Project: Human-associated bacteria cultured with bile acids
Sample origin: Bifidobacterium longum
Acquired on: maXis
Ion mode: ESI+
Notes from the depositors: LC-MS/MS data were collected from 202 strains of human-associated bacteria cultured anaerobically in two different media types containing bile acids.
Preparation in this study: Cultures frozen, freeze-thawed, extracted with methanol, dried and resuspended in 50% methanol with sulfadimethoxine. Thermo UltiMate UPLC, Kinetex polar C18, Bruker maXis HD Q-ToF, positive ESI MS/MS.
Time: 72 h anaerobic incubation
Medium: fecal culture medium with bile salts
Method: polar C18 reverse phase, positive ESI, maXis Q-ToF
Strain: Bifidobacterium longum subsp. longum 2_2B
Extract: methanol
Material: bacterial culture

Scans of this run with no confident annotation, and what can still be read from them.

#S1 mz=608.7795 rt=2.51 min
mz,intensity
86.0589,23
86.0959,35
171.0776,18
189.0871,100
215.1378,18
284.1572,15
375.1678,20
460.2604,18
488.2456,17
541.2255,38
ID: Fragments with one fitting formula: 86.0959 C5H12N+. Possible markers: 86.0959 (leucine or isoleucine immonium). Formula: undetermined. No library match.

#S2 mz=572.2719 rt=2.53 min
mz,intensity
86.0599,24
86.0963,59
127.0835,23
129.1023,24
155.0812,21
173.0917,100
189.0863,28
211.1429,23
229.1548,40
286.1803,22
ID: Fragments with one fitting formula: 173.0917 C7H13N2O3+, 129.1023 C6H13N2O+, 86.0963 C5H12N+, 86.0599 C4H8NO+. Possible markers: 86.0963 (leucine or isoleucine immonium). Formula: undetermined. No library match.

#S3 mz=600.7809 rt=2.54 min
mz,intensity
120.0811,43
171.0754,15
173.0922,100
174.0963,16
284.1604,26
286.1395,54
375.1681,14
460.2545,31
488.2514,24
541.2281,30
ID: Fragments with one fitting formula: 120.0811 C8H10N+. Possible markers: 120.0811 (phenylalanine immonium). Formula: undetermined. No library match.

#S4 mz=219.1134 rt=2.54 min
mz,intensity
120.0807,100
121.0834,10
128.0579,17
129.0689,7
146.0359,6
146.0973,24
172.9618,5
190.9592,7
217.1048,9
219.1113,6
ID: Likely formula C12H14N2O2 ([M+H]+, ion C12H15N2O2+).
Fragment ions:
  129.0689 = C10H9+
  120.0807 = C8H10N+

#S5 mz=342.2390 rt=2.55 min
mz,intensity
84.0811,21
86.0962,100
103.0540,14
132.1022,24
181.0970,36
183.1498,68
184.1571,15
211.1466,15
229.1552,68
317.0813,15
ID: Likely formula C17H31N3O4 ([M+H]+, ion C17H32N3O4+).
Structure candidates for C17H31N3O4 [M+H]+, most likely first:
  Leu-Pro-Ile, CCC(C)C(NC(=O)C1CCCN1C(=O)C(N)CC(C)C)C(=O)O, p=5%
  diprotin A, CCC(C)C(N)C(=O)N1CCCC1C(=O)NC(C(=O)O)C(C)CC, p=5%
  Leu-Pro-Leu, CC(C)CC(N)C(=O)N1CCCC1C(=O)NC(CC(C)C)C(=O)O, p=4%
  other, p=86%
Fragment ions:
  229.1552 = C11H21N2O3+
  183.1498 = C10H19N2O+
  181.0970 = C9H13N2O2+
  132.1022 = C6H14NO2+
  103.0540 = C8H7+
  86.0962 = C5H12N+
  84.0811 = C5H10N+

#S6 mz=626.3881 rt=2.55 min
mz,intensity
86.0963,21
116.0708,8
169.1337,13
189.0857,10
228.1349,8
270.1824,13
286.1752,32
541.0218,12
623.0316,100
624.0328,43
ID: Fragments with one fitting formula: 169.1337 C9H17N2O+, 116.0708 C5H10NO2+, 86.0963 C5H12N+. Possible markers: 86.0963 (leucine or isoleucine immonium). Formula: undetermined. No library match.

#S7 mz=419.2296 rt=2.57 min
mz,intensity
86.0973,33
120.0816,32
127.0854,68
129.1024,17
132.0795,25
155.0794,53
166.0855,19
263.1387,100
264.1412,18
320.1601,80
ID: Best ion formula, uncertain: C21H31N4O5+.
Fragment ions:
  320.1601 = C16H22N3O4+
  263.1387 = C14H19N2O3+
  166.0855 = C9H12NO2+
  129.1024 = C6H13N2O+
  120.0816 = C8H10N+
  86.0973 = C5H12N+

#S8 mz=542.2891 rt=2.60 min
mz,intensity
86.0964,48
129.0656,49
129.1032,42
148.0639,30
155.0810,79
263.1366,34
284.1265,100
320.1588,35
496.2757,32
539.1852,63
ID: Fragments with one fitting formula: 129.0656 C5H9N2O2+, 86.0964 C5H12N+. Possible markers: 86.0964 (leucine or isoleucine immonium). Formula: undetermined. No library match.
